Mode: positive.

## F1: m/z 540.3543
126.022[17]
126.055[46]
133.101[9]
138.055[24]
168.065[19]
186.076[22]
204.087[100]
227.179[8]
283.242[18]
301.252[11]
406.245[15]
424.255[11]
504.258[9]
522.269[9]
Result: Low-mass fragments fit 168.065 C8H10NO3+, 138.055 C7H8NO2+, 133.101 C10H13+, 126.055 C6H8NO2+. Retention 700 s.

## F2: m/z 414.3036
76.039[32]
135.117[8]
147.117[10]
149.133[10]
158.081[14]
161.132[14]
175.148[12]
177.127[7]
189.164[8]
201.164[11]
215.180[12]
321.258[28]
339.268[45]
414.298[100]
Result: Low-mass fragments fit 161.132 C12H17+, 158.081 C7H12NO3+, 149.133 C11H17+, 147.117 C11H15+, 135.117 C10H15+, 76.039 C2H6NO2+. Retention 709 s.

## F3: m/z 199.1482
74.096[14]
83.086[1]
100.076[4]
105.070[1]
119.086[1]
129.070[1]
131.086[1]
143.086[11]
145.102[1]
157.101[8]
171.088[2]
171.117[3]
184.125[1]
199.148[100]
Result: Tentative composition C15H19+. Retention 714 s.
Peak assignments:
199.148 C15H19+ precursor
171.117 C13H15+ (C2H4 lost)
157.101 C12H13+ (C3H6 lost)
145.102 C11H13+ (C4H6 lost)
143.086 C11H11+ (C4H8 lost)
131.086 C10H11+ (C5H8 lost)
129.070 C10H9+ (C5H10 lost)
119.086 C9H11+ (C6H8 lost)
105.070 C8H9+ (C7H10 lost)
83.086 C6H11+

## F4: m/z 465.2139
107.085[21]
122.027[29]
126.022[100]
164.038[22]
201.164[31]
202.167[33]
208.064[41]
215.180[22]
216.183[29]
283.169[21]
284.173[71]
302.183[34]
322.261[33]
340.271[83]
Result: Low-mass fragments fit 107.085 C8H11+. Retention 706 s.

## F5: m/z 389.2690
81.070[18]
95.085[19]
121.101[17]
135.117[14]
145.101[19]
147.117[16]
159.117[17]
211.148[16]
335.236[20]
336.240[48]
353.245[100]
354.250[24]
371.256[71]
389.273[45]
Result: Composition C24H37O4+; not identified further. Likely class: Steroids and steroid derivatives. Retention 707 s.
Chance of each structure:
3,12-Diketocholanic acid, CC(CCC(=O)O)C1CCC2C3CCC4CC(=O)CCC4(C)C3CC(=O)C12C as [M+H]+, p=0.10
7-Ketodeoxycholic acid, CC(CCC(=O)O)C1CCC2C3C(=O)CC4CC(O)CCC4(C)C3CC(O)C12C as [M+H-H2O]+, p=0.07
CC(CCC(=O)O)C1CCC2C3C(O)C(O)C4CC(O)CCC4(C)C3CC(O)C12C as [M+H-2H2O]+, p=0.04
7alpha-hydroxy-3-oxochol-4-en-24-oate, CC(CCC(=O)O)C1CCC2C3C(O)CC4=CC(=O)CCC4(C)C3CCC12C as [M+H]+, p=0.04
not listed, p=0.75
Peak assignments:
389.273 C24H37O4+ precursor
335.236 C24H31O+ (3 H2O lost)
211.148 C16H19+
159.117 C12H15+
147.117 C11H15+
145.101 C11H13+
135.117 C10H15+
121.101 C9H13+
95.085 C7H11+
81.070 C6H9+

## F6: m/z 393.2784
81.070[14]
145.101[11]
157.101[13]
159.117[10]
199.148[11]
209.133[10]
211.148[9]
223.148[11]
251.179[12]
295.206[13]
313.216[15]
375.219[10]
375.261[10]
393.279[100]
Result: Tentative composition C27H37O2+. Retention 708 s.
Peak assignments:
393.279 C27H37O2+ precursor
313.216 C21H29O2+ (C6H8 lost)
295.206 C21H27O+ (C6H10O lost)
251.179 C19H23+
223.148 C17H19+
211.148 C16H19+
209.133 C16H17+
199.148 C15H19+
159.117 C12H15+
157.101 C12H13+
145.101 C11H13+
81.070 C6H9+

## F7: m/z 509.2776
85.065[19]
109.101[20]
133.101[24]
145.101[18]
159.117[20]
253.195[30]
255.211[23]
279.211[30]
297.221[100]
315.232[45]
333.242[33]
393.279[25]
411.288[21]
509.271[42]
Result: Low-mass fragments fit 159.117 C12H15+, 145.101 C11H13+, 133.101 C10H13+, 109.101 C8H13+, 85.065 C5H9O+. Retention 711 s.

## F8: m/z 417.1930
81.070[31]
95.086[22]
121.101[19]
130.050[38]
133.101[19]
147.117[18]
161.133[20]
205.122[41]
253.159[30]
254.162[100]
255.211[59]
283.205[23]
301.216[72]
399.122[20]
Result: Low-mass fragments fit 161.133 C12H17+, 147.117 C11H15+, 133.101 C10H13+, 130.050 C5H8NO3+, 121.101 C9H13+, 95.086 C7H11+, 81.070 C6H9+. Retention 702 s.

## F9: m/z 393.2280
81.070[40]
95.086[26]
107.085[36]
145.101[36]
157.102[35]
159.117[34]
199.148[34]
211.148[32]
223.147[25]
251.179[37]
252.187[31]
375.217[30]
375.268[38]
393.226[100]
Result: C22H33O6+; most likely C22H32O6 as [M+H]+. No structure assigned. Retention 714 s.
Peak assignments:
393.226 C22H33O6+ precursor
375.217 C22H31O5+ (H2O lost)
252.187 C19H24+•
251.179 C19H23+
211.148 C16H19+
199.148 C15H19+
159.117 C12H15+
157.102 C12H13+
145.101 C11H13+
107.085 C8H11+
95.086 C7H11+
81.070 C6H9+

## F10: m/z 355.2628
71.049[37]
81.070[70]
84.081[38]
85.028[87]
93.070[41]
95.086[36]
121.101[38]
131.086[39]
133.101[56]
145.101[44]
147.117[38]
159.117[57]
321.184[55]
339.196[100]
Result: Low-mass fragments fit 159.117 C12H15+, 147.117 C11H15+, 145.101 C11H13+, 133.101 C10H13+, 131.086 C10H11+, 121.101 C9H13+, 95.086 C7H11+, 93.070 C7H9+, 85.028 C4H5O2+, 84.081 C5H10N+, 81.070 C6H9+, 71.049 C4H7O+. Possible markers: 84.081 (lysine or pipecolate immonium). Retention 701 s.

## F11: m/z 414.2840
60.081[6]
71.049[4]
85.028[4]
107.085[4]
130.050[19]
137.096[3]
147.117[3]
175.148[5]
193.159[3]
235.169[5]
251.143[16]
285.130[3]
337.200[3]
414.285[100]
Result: Low-mass fragments fit 147.117 C11H15+, 137.096 C9H13O+, 130.050 C5H8NO3+, 107.085 C8H11+, 85.028 C4H5O2+, 71.049 C4H7O+, 60.081 C3H10N+. Possible markers: 85.028 (the acylcarnitine marker). Retention 703 s.

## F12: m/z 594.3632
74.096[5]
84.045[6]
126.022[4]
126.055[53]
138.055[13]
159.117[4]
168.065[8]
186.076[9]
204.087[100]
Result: [M+H]+ of C32H51NO9; a weak lead is CC(=O)NC1C(OC2C=C3CC(O)CCC3(C)C3CCC4(C)C(C(C)CCC(=O)O)CCC4C23)OC(CO)C(O)C1O or something close to it. Retention 713 s.
Chance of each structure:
CC(=O)NC1C(OC2C=C3CC(O)CCC3(C)C3CCC4(C)C(C(C)CCC(=O)O)CCC4C23)OC(CO)C(O)C1O as [M+H]+, p=0.18
CC(=O)NC1C(OC2CCC3(C)C(C2)C(O)C(O)C2C4CCC(C(C)CCC(=O)O)C4(C)CCC23)OC(CO)C(O)C1O as [M+H-H2O]+, p=0.08
not listed, p=0.74
Peak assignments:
204.087 C8H14NO5+
186.076 C8H12NO4+
168.065 C8H10NO3+
138.055 C7H8NO2+
126.055 C6H8NO2+
84.045 C4H6NO+
74.096 C4H12N+

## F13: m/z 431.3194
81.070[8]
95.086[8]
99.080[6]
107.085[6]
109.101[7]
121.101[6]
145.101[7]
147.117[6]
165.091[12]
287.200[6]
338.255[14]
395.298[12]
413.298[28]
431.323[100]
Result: Mass differences fit 2 H2O to 395.298. Low-mass fragments fit 165.091 C10H13O2+, 147.117 C11H15+, 145.101 C11H13+, 121.101 C9H13+, 109.101 C8H13+, 107.085 C8H11+, 99.080 C6H11O+, 95.086 C7H11+, 81.070 C6H9+. Retention 708 s.

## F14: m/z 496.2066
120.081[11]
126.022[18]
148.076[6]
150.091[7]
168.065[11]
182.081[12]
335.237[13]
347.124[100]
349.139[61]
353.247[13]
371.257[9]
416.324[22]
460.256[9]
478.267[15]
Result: Low-mass fragments fit 168.065 C8H10NO3+, 150.091 C9H12NO+, 120.081 C8H10N+. Retention 708 s.

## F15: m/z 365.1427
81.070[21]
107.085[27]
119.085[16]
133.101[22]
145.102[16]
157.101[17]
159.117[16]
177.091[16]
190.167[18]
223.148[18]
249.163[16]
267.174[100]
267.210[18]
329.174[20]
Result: Low-mass fragments fit 159.117 C12H15+, 157.101 C12H13+, 145.102 C11H13+, 133.101 C10H13+, 119.085 C9H11+, 107.085 C8H11+, 81.070 C6H9+. Retention 705 s.

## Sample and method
Sample origin: Homo sapiens
Preparation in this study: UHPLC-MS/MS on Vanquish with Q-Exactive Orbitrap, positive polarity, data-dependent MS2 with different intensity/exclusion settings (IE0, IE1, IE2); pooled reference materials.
Material: meconium
Method: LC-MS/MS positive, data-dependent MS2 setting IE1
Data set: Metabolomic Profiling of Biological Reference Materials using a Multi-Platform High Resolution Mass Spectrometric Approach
Tags: Metabolomics, Biofluid
